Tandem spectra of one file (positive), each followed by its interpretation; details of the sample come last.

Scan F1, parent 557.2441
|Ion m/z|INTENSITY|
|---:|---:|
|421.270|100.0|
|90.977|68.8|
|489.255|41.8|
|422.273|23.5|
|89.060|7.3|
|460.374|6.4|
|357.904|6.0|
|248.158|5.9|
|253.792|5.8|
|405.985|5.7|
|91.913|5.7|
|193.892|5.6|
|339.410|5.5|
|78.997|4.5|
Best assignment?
Fragments with one fitting formula: 89.060 C4H9O2+. Retention 6.8 min.

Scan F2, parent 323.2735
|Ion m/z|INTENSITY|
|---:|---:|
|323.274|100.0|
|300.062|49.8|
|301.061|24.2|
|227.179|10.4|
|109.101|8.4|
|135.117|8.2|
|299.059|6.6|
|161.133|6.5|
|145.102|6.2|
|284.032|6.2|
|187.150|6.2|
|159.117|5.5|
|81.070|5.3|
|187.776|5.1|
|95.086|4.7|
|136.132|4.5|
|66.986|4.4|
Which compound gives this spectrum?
Composition C24H35+; not identified further. This scan alone may not settle the call. Retention 6.8 min.

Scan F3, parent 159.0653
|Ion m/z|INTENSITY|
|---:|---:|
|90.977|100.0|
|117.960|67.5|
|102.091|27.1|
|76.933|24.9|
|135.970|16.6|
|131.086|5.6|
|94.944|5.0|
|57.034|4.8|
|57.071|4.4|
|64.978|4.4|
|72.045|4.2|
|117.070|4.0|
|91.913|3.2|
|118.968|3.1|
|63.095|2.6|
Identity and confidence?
Likely inorganic or metal-containing ion. Estimated probability 0.80. Retention 6.8 min.

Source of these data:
Species: Rattus norvegicus
Acquired on: Q Exactive
Preparation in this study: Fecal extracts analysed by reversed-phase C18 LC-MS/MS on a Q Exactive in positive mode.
This injection: setting: normal light-dark cycle; material: feces; treatment: prebiotic diet
Project: ONR Primary - Rat - fecal
Accession: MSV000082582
